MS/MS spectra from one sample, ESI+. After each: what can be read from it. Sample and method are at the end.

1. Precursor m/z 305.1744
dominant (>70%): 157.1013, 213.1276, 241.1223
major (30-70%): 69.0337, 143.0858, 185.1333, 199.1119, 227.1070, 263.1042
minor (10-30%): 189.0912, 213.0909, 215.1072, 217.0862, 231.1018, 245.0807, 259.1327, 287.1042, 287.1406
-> Neutral losses: C2H6O to 259.1327. Ion C18H25O4+, likely [M+H]+ of C18H24O4; structure open. Estimated probability 0.74. RT = 590 s

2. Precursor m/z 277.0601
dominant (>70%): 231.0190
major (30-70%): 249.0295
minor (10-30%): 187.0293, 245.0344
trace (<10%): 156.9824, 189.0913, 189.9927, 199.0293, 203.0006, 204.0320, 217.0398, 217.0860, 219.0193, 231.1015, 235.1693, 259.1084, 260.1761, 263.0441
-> Likely iron adduct ion: FeC9H19NO5+. Estimated probability 0.82. RT = 600 s

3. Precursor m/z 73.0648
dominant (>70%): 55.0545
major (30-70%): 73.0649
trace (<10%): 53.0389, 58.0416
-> Neutral losses: H2O to 55.0545. Ion C4H9O+, likely [M+H]+ of C4H8O; structure open. Likely class: Organooxygen compounds. Estimated probability 0.95. RT = 586 s.
Candidates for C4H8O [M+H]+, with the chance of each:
- 0.47 Butanone, CCC(C)=O
- 0.11 2-methylpropanal, CC(C)C=O
- 0.42 none of these

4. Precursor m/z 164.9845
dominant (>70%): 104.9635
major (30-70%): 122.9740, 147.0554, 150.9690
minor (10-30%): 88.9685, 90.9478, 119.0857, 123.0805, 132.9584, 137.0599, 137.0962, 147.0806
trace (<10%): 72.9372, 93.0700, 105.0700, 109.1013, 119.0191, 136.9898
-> Likely iron adduct ion: FeC3H9O4+. Estimated probability 0.97. RT = 596 s

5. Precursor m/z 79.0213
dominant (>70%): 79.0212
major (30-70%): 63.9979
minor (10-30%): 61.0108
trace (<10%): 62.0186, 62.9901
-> Neutral losses: H2O to 61.0108. [M+H]+ of C2H6OS: Dimethyl sulfoxide, C[S+](C)[O-]. Estimated probability 0.90. RT = 588 s.
Candidates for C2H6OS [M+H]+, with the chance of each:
- 0.90 Dimethyl sulfoxide, C[S+](C)[O-]
- 0.10 none of these

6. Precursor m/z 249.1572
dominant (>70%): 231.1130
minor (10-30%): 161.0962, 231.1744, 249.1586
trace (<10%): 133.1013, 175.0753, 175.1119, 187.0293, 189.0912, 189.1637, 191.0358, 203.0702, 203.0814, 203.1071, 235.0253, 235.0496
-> Best ion formula, uncertain: C12H22N2NaO2+. Another ion of the same compound would help confirm this. RT = 599 s

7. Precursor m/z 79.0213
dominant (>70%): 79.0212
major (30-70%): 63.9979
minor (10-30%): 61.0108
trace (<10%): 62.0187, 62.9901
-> Neutral losses: H2O to 61.0108. [M+H]+ of C2H6OS: Dimethyl sulfoxide, C[S+](C)[O-]. Estimated probability 0.90. RT = 598 s.
Candidates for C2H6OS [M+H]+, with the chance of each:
- 0.90 Dimethyl sulfoxide, C[S+](C)[O-]
- 0.10 none of these

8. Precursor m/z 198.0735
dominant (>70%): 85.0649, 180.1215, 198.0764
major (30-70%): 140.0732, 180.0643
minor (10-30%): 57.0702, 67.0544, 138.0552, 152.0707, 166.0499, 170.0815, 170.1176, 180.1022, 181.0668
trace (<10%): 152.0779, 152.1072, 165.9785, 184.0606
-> Neutral losses: H2O to 180.0643. Composition C7H13NNaO4+; not identified further. Another ion of the same compound would help confirm this. RT = 595 s

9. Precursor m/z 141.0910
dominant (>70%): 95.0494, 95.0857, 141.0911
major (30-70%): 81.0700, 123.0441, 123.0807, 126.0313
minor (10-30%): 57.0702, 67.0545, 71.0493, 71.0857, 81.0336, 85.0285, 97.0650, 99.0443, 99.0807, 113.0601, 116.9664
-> Neutral losses: H2O to 123.0807, CH2O2 to 95.0857, C2H6O to 95.0494, C2H4O2 to 81.0700. By mass alone: 95.0857 C7H11+, 95.0494 C6H7O+, 81.0700 C6H9+. No formula scored well. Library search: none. RT = 592 s

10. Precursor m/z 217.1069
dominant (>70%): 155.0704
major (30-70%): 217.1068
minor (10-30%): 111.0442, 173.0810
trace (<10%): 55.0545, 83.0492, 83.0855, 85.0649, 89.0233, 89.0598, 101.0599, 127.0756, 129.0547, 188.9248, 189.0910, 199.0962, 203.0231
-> [M+H]+ of C10H16O5; a weak lead is Lactone G (AA-DEG), O=C1CCCCC(=O)OCCOCCO1 or something close to it. Estimated probability 0.60. RT = 583 s.
Candidates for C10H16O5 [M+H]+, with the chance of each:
- 0.46 Lactone G (AA-DEG), O=C1CCCCC(=O)OCCOCCO1
- 0.54 none of these

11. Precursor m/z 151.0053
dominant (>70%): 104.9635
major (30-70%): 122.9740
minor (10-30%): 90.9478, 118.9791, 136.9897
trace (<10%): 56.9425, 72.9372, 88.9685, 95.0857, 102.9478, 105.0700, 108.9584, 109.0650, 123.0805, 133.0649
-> Likely inorganic or metal-containing ion. Estimated probability 0.80. RT = 585 s

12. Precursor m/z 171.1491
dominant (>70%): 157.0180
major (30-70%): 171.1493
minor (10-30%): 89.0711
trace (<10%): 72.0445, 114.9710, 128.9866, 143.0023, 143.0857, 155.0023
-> Best ion formula, uncertain: C9H19N2O+. Some main peaks are unassigned, so the spectrum may be mixed. RT = 582 s

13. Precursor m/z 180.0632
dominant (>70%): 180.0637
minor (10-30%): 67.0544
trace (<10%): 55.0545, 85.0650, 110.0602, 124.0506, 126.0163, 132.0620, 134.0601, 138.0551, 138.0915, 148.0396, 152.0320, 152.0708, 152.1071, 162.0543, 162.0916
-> Neutral losses: C2H4 to 152.0320. Best ion formula, uncertain: C7H9F3NO+. Estimated probability 0.54. RT = 593 s.
Candidates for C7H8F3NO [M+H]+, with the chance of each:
- 0.13 O=C(N1C=CCCC1)C(F)(F)F (in silico)
- 0.87 none of these

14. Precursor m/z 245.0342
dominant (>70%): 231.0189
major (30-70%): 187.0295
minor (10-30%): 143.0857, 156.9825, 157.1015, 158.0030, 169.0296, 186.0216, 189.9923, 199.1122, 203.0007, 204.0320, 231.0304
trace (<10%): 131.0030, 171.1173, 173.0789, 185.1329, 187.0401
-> Likely iron adduct ion: FeC8H15NO4+. Estimated probability 0.89. RT = 600 s

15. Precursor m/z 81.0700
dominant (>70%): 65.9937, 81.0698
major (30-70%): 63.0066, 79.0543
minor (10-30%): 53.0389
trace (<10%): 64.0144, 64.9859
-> Neutral losses: C2H4 to 53.0389. Composition C6H9+; not identified further. Another ion of the same compound would help confirm this. RT = 586 s

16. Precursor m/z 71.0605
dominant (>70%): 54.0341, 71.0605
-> Neutral losses: NH3 to 54.0341. [M+H]+ of C3H6N2; a weak lead is Aminopropionitrile, N#CCCN or something close to it. Likely class: Organonitrogen compounds. Estimated probability 0.51. RT = 584 s.
Candidates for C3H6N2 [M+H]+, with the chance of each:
- 0.48 Aminopropionitrile, N#CCCN
- 0.52 none of these

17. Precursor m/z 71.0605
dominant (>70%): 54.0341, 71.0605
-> Neutral losses: NH3 to 54.0341. [M+H]+ of C3H6N2; a weak lead is Aminopropionitrile, N#CCCN or something close to it. Likely class: Organonitrogen compounds. Estimated probability 0.51. RT = 594 s.
Candidates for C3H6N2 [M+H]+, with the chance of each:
- 0.47 Aminopropionitrile, N#CCCN
- 0.53 none of these

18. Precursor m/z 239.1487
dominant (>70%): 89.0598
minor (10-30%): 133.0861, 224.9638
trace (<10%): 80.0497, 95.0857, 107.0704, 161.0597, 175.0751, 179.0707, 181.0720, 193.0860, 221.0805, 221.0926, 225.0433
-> [M+H]+ of C10H22O6; a weak lead is pentaethylene glycol, OCCOCCOCCOCCOCCO or something close to it. Likely class: Organooxygen compounds. Estimated probability 0.70. RT = 587 s.
Candidates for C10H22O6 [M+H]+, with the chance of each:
- 0.43 pentaethylene glycol, OCCOCCOCCOCCOCCO
- 0.04 2-[2-[1-[2-(2-hydroxyethoxy)ethoxy]ethoxy]ethoxy]ethanol, CC(OCCOCCO)OCCOCCO
- 0.53 none of these

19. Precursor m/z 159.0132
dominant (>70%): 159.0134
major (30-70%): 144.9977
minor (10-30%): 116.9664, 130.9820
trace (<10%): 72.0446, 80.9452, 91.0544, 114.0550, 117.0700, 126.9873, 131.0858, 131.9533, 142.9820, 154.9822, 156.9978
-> Neutral losses: C2H4 to 130.9820, C3H6 to 116.9664. No formula scored well. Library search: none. RT = 589 s

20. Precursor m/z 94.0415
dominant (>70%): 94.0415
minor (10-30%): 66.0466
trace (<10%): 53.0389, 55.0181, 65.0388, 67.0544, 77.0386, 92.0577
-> Neutral losses: CO to 66.0466. By mass alone: 65.0388 C5H5+, 53.0389 C4H5+. No formula scored well. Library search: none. RT = 594 s

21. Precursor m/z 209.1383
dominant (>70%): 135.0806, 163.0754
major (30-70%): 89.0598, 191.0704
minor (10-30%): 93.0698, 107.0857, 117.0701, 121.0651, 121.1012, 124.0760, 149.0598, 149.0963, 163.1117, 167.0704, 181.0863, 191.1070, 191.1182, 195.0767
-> By mass alone: 124.0760 C7H10NO+, 89.0598 C4H9O2+. Possible markers: 89.0598 (polyethylene glycol unit). No formula scored well. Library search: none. RT = 601 s

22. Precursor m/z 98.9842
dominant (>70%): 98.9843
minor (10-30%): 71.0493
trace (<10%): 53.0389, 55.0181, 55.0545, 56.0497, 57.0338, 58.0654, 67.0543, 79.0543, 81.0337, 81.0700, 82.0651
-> No formula scored well. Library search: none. RT = 582 s

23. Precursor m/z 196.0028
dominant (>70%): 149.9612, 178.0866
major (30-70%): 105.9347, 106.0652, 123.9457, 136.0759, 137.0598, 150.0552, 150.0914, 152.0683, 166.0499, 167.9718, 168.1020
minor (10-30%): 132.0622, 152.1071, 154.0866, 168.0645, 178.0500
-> Likely iron adduct ion: FeC4H12O5+. A better scan would help confirm this. Estimated probability 0.95. RT = 584 s

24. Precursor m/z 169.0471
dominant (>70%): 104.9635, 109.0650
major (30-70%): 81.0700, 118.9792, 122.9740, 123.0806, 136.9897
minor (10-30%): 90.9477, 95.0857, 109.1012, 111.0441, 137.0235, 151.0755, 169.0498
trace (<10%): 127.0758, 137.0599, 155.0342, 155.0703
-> Composition C6H10NaO4+; not identified further. Another ion of the same compound would help confirm this. Some main peaks are unassigned, so the spectrum may be mixed. RT = 584 s

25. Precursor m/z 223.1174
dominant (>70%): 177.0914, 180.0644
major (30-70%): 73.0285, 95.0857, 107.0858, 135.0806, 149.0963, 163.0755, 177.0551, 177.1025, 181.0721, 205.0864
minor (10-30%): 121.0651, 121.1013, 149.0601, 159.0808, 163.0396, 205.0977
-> Best ion formula, uncertain: C9H19O6+. This spectrum alone may not be enough to confirm it. RT = 589 s

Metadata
Acquired on: Q Exactive HF
Preparation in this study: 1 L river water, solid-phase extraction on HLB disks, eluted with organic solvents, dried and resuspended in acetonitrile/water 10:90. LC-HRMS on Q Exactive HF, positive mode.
Setting: river, Luxembourg monitoring
Extract: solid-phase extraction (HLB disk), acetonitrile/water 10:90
Material: river surface water
Method: LC-HRMS Q Exactive HF, positive mode
Title: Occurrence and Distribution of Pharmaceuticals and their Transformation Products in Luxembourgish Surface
